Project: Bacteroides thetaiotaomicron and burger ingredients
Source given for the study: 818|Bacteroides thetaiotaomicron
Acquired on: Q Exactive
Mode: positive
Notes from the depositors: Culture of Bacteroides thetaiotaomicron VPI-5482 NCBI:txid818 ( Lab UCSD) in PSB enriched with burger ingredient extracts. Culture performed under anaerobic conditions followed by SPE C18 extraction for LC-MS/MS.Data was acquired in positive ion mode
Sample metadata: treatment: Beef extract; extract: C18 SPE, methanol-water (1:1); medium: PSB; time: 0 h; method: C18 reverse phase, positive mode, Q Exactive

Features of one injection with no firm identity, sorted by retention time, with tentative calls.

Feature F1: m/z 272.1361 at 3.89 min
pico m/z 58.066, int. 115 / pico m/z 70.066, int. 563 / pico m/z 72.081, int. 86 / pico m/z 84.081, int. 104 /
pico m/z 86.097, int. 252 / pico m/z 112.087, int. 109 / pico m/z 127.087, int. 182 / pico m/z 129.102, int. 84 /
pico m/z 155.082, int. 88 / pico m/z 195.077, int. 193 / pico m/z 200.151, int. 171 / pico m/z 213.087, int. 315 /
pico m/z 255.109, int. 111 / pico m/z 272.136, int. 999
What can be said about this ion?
Ion formula probably C10H18N5O4+. Class: Carboxylic acids and derivatives.
Annotated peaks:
  m/z 272.136 C10H18N5O4+ (precursor)
  m/z 255.109 C10H15N4O4+
  m/z 213.087 C9H13N2O4+
  m/z 200.151 C8H18N5O+
  m/z 195.077 C9H11N2O3+
  m/z 155.082 C7H11N2O2+
  m/z 129.102 C6H13N2O+
  m/z 127.087 C6H11N2O+
  m/z 112.087 C5H10N3+
  m/z 86.097 C5H12N+
  m/z 84.081 C5H10N+
  m/z 72.081 C4H10N+
  m/z 70.066 C4H8N+
  m/z 58.066 C3H8N+

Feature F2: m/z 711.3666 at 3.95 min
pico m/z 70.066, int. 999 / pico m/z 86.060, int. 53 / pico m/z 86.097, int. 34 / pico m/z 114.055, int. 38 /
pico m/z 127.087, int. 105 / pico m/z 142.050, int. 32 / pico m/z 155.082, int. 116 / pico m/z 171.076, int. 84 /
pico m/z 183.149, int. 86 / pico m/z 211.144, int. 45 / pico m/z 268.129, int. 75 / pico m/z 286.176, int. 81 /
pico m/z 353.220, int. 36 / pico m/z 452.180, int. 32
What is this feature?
Ion C31H51N8O11+, likely [M+H]+ of C31H50N8O11; structure open. Class: Polypeptides.
Annotated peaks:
  m/z 286.176 C13H24N3O4+
  m/z 268.129 C12H18N3O4+
  m/z 211.144 C11H19N2O2+
  m/z 183.149 C10H19N2O+
  m/z 171.076 C7H11N2O3+
  m/z 155.082 C7H11N2O2+
  m/z 127.087 C6H11N2O+
  m/z 86.060 C4H8NO+
  m/z 70.066 C4H8N+

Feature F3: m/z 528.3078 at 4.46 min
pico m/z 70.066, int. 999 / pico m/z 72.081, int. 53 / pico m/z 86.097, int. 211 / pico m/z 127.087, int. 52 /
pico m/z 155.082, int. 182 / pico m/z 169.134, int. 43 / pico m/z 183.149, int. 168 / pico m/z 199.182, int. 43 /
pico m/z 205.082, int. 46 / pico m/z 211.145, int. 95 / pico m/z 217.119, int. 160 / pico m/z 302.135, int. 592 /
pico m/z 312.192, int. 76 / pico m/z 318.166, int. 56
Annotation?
Candidate ion formulas, none certain: C29H42N3O6+ (score 0.38, explains 100%). By mass alone: 155.082 C7H11N2O2+, 127.087 C6H11N2O+, 86.097 C5H12N+, 72.081 C4H10N+, 70.066 C4H8N+.

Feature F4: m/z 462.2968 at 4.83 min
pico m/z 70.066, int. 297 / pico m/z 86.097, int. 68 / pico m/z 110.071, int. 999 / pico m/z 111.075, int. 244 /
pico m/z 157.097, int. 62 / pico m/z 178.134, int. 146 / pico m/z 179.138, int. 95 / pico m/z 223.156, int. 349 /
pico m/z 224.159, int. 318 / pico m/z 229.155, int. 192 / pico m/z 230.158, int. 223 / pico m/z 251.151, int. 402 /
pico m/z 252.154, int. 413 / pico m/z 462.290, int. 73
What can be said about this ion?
Ion formula probably C25H40N3O5+.

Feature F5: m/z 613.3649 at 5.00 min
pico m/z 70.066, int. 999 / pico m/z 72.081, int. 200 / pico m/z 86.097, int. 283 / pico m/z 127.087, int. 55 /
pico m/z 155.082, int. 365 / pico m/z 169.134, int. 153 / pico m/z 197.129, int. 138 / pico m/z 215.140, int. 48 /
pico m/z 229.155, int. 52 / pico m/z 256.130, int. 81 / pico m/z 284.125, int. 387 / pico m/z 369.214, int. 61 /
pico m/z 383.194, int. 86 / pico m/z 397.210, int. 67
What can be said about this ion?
By mass alone: 169.134 C9H17N2O+, 155.082 C7H11N2O2+, 127.087 C6H11N2O+, 86.097 C5H12N+, 72.081 C4H10N+, 70.066 C4H8N+.

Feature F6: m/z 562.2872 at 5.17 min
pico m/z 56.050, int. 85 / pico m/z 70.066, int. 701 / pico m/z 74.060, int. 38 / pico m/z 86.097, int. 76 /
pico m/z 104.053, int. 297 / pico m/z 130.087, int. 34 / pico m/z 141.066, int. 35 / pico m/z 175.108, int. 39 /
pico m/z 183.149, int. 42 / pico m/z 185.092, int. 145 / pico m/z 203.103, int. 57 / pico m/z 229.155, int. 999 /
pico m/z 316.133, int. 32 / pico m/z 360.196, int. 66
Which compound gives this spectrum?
Ion formula probably C27H40N5O8+. This ion alone may not settle the call.
Annotated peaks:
  m/z 360.196 C24H26NO2+
  m/z 229.155 C11H21N2O3+
  m/z 203.103 C8H15N2O4+
  m/z 185.092 C8H13N2O3+
  m/z 183.149 C10H19N2O+
  m/z 86.097 C5H12N+
  m/z 70.066 C4H8N+
  m/z 56.050 C3H6N+

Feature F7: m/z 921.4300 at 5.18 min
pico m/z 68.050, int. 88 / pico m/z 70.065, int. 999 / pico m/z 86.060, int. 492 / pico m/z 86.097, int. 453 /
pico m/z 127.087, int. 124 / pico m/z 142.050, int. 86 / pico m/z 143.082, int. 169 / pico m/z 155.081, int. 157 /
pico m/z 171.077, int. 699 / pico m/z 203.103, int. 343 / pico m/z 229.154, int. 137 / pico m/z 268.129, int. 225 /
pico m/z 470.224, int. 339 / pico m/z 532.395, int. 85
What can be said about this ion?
By mass alone: 171.077 C7H11N2O3+, 143.082 C6H11N2O2+, 142.050 C6H8NO3+, 127.087 C6H11N2O+, 86.097 C5H12N+, 86.060 C4H8NO+, 70.065 C4H8N+, 68.050 C4H6N+.

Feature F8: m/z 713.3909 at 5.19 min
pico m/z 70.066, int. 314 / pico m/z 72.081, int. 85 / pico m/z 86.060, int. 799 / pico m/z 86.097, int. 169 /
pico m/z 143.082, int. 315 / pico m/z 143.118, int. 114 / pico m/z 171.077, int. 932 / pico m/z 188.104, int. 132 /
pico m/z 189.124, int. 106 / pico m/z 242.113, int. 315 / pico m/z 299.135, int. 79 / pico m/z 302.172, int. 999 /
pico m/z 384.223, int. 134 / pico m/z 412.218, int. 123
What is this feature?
By mass alone: 171.077 C7H11N2O3+, 143.118 C7H15N2O+, 143.082 C6H11N2O2+, 86.097 C5H12N+, 86.060 C4H8NO+, 72.081 C4H10N+, 70.066 C4H8N+.
